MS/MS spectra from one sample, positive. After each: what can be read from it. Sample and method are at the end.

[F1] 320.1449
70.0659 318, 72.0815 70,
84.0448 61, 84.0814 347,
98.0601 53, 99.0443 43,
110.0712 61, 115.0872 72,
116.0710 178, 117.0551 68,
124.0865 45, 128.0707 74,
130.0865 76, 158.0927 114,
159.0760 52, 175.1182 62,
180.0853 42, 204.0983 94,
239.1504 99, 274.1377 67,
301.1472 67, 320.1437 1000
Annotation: Mass differences fit C6H10O5 to 158.0927. Fragments with one fitting formula: 158.0927 C6H12N3O2+, 116.0710 C5H10NO2+, 84.0814 C5H10N+. RT = 21 s

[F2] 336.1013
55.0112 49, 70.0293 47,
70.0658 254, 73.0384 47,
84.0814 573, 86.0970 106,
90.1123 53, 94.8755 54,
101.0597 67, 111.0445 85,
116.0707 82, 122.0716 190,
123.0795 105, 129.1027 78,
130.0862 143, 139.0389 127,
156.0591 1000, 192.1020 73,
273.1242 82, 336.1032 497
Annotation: Fragments with one fitting formula: 122.0716 C6H8N3+, 84.0814 C5H10N+, 70.0658 C4H8N+. Ranked ion formulas (unconfirmed): C15H18N3O4S+ 0.65. The first would be C15H17N3O4S as [M+H]+. RT = 33 s

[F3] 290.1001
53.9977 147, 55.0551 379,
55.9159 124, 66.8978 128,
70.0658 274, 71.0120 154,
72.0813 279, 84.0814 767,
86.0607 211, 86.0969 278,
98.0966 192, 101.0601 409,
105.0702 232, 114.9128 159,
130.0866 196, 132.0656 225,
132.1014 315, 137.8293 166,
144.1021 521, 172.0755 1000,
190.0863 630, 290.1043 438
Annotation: Fragments with one fitting formula: 144.1021 C7H14NO2+, 101.0601 C5H9O2+, 84.0814 C5H10N+. RT = 41 s

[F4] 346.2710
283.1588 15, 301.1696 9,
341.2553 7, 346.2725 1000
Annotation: Ion formula C20H37NNaO2+; adduct and structure open. This ion alone may not settle the call. RT = 418 s

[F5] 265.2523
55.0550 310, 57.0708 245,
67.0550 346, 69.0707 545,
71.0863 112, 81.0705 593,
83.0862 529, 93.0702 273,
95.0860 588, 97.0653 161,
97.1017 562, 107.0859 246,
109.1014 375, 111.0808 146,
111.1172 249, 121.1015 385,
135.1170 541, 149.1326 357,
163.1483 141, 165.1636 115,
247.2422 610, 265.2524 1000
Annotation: Mass differences fit H2O to 247.2422. Ion formula C18H33O+; adduct and structure open. Class: Fatty Acyls. Confidence 1.00. RT = 474 s

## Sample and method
Species: Rattus norvegicus
Acquired on: Q Exactive
Sample: time: time point 1; extract: methanol-water methanol-water (1:1); strain: Sprague Dawley; material: feces; latitude and longitude as deposited: 42.06 N, 87.67 W; method: C18 reverse phase, positive mode, Q Exactive; treatment: control diet
Title: ONR Primary - Stool and Plasma
